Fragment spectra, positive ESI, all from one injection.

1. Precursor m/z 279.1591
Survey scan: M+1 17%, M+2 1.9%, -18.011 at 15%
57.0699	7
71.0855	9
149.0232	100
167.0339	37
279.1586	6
Tentatively MEHP, CCCCC(CC)COC(=O)c1ccccc1C(=O)O (C16H22O4, [M+H]+). Likely class: Benzene and substituted derivatives. Retention 16.5 min. Energy setting: 21.
Peak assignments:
  57.0699 C4H9+
  71.0855 C5H11+
  149.0232 C8H5O3+ (loss of C8H18O)
  167.0339 C8H7O4+ (loss of C8H16)
  279.1586 C16H23O4+ (precursor)
Chance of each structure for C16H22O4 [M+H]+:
  MEHP, CCCCC(CC)COC(=O)c1ccccc1C(=O)O: 0.67
  Octyl hydrogen phthalate, CCCCCCCCOC(=O)c1ccccc1C(=O)O: 0.04
  none of these: 0.29

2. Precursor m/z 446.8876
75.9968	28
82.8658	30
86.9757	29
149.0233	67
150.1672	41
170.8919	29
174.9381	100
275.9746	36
Reads as inorganic or metal-containing ion. The spectrum may be mixed. Retention 16.5 min. Energy setting: 21.

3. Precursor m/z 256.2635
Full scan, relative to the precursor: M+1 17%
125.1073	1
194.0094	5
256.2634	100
Composition C16H34NO+; not identified further. May be an in-source fragment. Retention 16.6 min. Energy setting: 21.

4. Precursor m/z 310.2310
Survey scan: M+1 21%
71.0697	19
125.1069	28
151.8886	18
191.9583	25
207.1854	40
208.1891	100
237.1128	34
Best ion formula, uncertain: C17H32N3S+. This scan alone may not settle the call. Some main peaks are unassigned, so the spectrum may be mixed. Retention 16.5 min. Energy setting: 21.

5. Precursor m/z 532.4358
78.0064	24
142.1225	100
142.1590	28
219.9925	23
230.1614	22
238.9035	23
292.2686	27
Ranked ion formulas (unconfirmed): C33H58NO4+, score 0.26. The spectrum may be mixed. Retention 16.6 min. Energy setting: 21.

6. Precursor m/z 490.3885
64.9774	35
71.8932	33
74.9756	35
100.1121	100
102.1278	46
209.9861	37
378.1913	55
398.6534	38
Best ion formula, uncertain: C30H52NO4+. Some main peaks are unassigned, so the spectrum may be mixed. Retention 16.5 min. Energy setting: 21.

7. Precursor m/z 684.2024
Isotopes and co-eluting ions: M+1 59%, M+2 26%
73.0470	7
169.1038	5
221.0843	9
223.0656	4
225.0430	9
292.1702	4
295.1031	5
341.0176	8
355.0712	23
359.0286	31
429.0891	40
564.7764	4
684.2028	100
Reads as siloxane background ion. Retention 16.5 min. Energy setting: 21.

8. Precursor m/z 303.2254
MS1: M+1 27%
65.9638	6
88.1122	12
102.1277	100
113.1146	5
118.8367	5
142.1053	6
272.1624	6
No annotation. Retention 16.6 min. Energy setting: 21.

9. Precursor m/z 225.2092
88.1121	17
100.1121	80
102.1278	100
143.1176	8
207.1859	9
Not annotated. The spectrum may be mixed. Retention 16.5 min. Energy setting: 21.

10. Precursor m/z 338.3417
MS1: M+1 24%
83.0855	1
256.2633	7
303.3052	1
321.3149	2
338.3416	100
C22H44NO+; most likely C22H43NO as [M+H]+. No structure assigned. Retention 16.5 min. Energy setting: 21.
Peak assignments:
  83.0855 C6H11+
  256.2633 C16H34NO+ (loss of C6H10)
  303.3052 C22H39+ (loss of H2O + NH3)
  321.3149 C22H41O+ (loss of NH3)
  338.3416 C22H44NO+ (precursor)
Chance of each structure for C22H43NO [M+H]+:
  N-cyclohexylhexadecanamide, CCCCCCCCCCCCCCCC(=O)NC1CCCCC1: 0.11
  none of these: 0.89

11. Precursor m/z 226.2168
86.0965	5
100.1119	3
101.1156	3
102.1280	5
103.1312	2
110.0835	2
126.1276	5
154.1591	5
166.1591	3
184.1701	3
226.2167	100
Best ion formula, uncertain: C14H28NO+. Retention 16.6 min. Energy setting: 21.
Peak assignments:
  86.0965 C5H12N+ (loss of C9H16O)
  100.1119 C6H14N+ (loss of C8H14O)
  102.1280 C6H16N+ (loss of C8H12O)
  126.1276 C8H16N+ (loss of C6H12O)
  154.1591 C10H20N+ (loss of C4H8O)
  166.1591 C11H20N+ (loss of C3H8O)
  184.1701 C11H22NO+ (loss of C3H6)
  226.2167 C14H28NO+ (precursor)

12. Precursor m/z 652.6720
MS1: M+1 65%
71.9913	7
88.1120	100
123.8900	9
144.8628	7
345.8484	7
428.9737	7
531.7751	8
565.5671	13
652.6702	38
Ranked ion formulas (unconfirmed): C41H86N3O2+, score 0.10. Retention 16.5 min. Energy setting: 21.

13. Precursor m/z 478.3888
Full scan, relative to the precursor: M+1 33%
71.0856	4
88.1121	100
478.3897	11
Best ion formula, uncertain: C29H52NO4+. Likely class: Steroids and steroid derivatives. Retention 16.5 min. Energy setting: 21.
Peak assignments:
  71.0856 C5H11+
  88.1121 C5H14N+
  478.3897 C29H52NO4+ (precursor)

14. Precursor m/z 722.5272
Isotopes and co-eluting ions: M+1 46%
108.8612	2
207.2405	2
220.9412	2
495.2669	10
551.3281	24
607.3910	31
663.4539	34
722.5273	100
Ranked ion formulas (unconfirmed): C45H73NO4P+, score 0.38. Precursor loses C3H9N to 663.4539. Retention 16.5 min. Energy setting: 21.

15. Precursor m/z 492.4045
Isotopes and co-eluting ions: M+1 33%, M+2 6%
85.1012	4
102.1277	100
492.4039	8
Tentatively CCCCCCNC(=O)CCC(C)C1CCC2C3C(O)CC4CC(O)CCC4(C)C3CC(O)C12C (C30H53NO4, [M+H]+). Retention 16.5 min. Energy setting: 21.
Peak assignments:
  85.1012 C6H13+
  102.1277 C6H16N+
  492.4039 C30H54NO4+ (precursor)
Chance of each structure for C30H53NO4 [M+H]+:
  CCCCCCNC(=O)CCC(C)C1CCC2C3C(O)CC4CC(O)CCC4(C)C3CC(O)C12C: 0.51
  CCCCCCNC(=O)CCC(C)C1CCC2C3C(O)C(O)C4CC(O)CCC4(C)C3CCC12C (in silico): 0.04
  none of these: 0.45

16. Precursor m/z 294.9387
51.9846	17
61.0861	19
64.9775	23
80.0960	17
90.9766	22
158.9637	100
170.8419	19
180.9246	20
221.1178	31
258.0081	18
Reads as inorganic or metal-containing ion. Retention 16.5 min. Energy setting: 21.

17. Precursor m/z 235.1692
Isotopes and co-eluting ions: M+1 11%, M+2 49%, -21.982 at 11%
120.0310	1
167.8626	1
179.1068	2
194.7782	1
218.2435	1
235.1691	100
C15H23O2+; most likely C15H22O2 as [M+H]+. No structure assigned. Retention 16.6 min. Energy setting: 21.

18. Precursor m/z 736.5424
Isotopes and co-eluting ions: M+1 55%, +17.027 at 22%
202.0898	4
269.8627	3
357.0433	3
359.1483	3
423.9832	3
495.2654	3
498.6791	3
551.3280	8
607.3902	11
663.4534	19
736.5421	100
Best ion formula, uncertain: C51H71NNaO+. This scan alone may not settle the call. Retention 16.5 min. Energy setting: 21.
Peak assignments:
  495.2654 C35H36NaO+
  551.3280 C39H44NaO+ (loss of C12H27N)
  607.3902 C43H52NaO+ (loss of C8H19N)
  663.4534 C47H60NaO+ (loss of C4H11N)
  736.5421 C51H71NNaO+ (precursor)

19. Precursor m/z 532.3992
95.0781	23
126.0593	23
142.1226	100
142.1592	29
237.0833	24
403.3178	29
Best ion formula, uncertain: C32H54NO5+. This scan alone may not settle the call. The spectrum may be mixed. Retention 16.5 min. Energy setting: 21.
Peak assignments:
  142.1226 C8H16NO+
  142.1592 C9H20N+

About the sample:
Source: Homo sapiens; human cytomegalovirus
Acquired on: Thermo Orbitrap Exploris 240
Study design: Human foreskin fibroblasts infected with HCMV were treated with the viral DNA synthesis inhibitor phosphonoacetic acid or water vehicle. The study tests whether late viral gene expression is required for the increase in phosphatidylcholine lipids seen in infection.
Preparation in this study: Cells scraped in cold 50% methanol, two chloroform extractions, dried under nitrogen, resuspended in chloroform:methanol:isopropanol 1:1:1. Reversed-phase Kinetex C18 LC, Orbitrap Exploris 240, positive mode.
Run details: method: positive mode, reversed phase C18; treatment: HCMV infection with vehicle (water); strain: primary human foreskin fibroblasts (HFF); material: cultured primary fibroblast cells; time: 72 hours post infection
Study: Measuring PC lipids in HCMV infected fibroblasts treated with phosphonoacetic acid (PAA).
